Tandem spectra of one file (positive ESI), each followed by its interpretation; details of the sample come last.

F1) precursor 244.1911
(226.1814, 100) <C13H24NO2+ loss of H2O>|(227.1839, 17)|(163.1475, 11)|(180.1767, 10) <C12H22N+ loss of CH2O2 + H2O>|(107.0857, 7) <C8H11+>|(95.0870, 6) <C7H11+>|
(81.0707, 6) <C6H9+>|(121.1005, 5)|(83.0872, 4)|(208.1722, 4)|(198.1824, 2)|(181.1769, 2)|
(97.1019, 2)|(164.1523, 2)|(228.1839, 2)|(139.1109, 2)
The ion is C13H26NO3+. A better scan would help confirm this. It comes off at 5.9 min.

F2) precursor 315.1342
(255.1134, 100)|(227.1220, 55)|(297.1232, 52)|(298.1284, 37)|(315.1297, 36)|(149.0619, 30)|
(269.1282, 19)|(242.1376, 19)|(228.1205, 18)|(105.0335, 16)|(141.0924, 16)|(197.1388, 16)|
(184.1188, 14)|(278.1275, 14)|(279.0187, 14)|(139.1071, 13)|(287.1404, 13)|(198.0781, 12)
C17H19N2O4+; most likely C17H18N2O4 as [M+H]+. No structure assigned. It comes off at 5.9 min.

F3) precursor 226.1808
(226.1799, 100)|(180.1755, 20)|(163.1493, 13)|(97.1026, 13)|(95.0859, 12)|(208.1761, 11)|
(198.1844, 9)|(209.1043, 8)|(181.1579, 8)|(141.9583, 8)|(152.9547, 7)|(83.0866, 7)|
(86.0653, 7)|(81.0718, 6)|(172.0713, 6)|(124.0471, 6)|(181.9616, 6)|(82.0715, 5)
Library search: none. No formula scored well. Losses from the precursor: CH2O2 to 180.1755. Small ions: 163.1493 C12H19+, 95.0859 C7H11+, 83.0866 C6H11+. It comes off at 5.9 min.

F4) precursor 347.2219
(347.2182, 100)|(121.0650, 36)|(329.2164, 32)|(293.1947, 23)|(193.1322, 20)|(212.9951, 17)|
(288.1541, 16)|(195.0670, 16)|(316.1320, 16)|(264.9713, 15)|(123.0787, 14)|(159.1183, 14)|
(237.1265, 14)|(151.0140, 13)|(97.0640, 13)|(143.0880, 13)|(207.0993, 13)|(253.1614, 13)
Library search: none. No formula scored well. Small ions: 159.1183 C12H15+. It comes off at 5.9 min.

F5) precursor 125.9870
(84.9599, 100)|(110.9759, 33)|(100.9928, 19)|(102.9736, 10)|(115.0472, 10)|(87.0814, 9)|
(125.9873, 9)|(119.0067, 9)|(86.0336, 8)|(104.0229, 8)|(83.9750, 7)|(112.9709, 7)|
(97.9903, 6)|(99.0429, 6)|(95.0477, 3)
Reads as inorganic or metal-containing ion. It comes off at 5.9 min.

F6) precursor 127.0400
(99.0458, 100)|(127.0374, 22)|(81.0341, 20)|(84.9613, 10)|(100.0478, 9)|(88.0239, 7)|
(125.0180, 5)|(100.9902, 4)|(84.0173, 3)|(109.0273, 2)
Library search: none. No formula scored well. Losses from the precursor: CO to 99.0458, CH2O2 to 81.0341. Small ions: 81.0341 C5H5O+. It comes off at 5.9 min.

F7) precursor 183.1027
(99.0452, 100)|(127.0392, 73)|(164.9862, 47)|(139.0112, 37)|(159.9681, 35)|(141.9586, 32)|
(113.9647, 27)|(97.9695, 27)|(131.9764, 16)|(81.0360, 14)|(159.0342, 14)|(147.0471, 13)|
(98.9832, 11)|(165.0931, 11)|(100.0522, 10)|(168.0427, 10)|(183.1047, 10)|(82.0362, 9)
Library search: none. No formula scored well. Losses from the precursor: H2O to 165.0931. Small ions: 99.0452 C5H7O2+. It comes off at 5.9 min.

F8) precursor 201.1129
(127.0397, 100) <C6H7O3+ loss of C4H10O>|(99.0450, 58) <C5H7O2+>|(183.1015, 10)|(128.0425, 5)|(81.0351, 5)
Ion formula probably C10H17O4+. This ion alone may not settle the call. It comes off at 5.9 min.

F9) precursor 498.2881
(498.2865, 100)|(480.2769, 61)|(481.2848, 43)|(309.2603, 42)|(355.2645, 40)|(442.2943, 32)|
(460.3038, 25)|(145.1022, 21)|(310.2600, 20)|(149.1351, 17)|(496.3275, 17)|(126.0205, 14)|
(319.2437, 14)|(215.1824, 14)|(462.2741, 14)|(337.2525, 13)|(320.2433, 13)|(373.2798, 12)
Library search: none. No formula scored well. Small ions: 145.1022 C11H13+. It comes off at 6.0 min.

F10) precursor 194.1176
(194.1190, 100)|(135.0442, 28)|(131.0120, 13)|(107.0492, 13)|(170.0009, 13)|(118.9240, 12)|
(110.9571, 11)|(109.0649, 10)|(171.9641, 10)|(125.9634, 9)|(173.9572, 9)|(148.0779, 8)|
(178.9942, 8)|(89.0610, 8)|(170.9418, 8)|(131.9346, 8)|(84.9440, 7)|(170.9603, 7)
The ion is C11H16NO2+. It comes off at 6.0 min.

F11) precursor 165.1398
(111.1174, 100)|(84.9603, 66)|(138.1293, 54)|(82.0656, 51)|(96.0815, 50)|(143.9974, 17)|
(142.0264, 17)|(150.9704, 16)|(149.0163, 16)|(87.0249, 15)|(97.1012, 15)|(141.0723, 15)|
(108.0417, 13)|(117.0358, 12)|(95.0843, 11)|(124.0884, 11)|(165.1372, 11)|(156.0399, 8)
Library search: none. No formula scored well. Losses from the precursor: HCN to 138.1293. Small ions: 111.1174 C8H15+, 97.1012 C7H13+, 96.0815 C6H10N+, 82.0656 C5H8N+. It comes off at 6.1 min.

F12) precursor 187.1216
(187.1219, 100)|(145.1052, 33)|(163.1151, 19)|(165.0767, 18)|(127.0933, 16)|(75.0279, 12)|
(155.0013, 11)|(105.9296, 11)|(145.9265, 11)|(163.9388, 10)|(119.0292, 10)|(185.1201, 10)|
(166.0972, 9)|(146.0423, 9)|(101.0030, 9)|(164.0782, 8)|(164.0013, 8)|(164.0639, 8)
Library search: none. No formula scored well. It comes off at 6.1 min.

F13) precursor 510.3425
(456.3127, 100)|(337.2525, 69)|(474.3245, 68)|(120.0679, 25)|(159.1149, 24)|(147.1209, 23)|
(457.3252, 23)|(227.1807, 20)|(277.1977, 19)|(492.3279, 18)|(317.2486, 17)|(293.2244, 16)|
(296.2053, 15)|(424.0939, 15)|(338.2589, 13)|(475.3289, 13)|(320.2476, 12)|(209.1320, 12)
C28H48NO7+; most likely C28H47NO7 as [M+H]+. No structure assigned. It comes off at 6.1 min.

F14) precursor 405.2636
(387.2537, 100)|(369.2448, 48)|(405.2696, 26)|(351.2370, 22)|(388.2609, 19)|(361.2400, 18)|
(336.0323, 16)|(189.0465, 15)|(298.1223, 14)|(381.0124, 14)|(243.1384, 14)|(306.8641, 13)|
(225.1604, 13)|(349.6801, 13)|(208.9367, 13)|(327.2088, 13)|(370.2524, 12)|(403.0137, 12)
C24H37O5+; most likely C24H36O5 as [M+H]+. No structure assigned. It comes off at 6.1 min.

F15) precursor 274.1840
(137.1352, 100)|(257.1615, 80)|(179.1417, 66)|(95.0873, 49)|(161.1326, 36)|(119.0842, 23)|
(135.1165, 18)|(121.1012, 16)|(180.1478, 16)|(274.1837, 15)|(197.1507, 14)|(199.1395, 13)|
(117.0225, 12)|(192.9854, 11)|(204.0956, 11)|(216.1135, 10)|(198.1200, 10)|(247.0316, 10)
Ion formula probably C14H28NO2S+. A better scan would help confirm this. It comes off at 6.1 min.

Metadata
Species: Mus musculus
Mass spectrometer: maXis 4G
Study design: Plasma from portal vein and peripheral blood of germ-free and specific-pathogen-free mice was profiled to see how the gut microbiota shapes circulating metabolites such as bile acids. Each sample was run undiluted and at 10x dilution.
Dose: undiluted
Material: portal vein blood plasma
Extract: methanol
Setting: specific-pathogen-free
Dataset: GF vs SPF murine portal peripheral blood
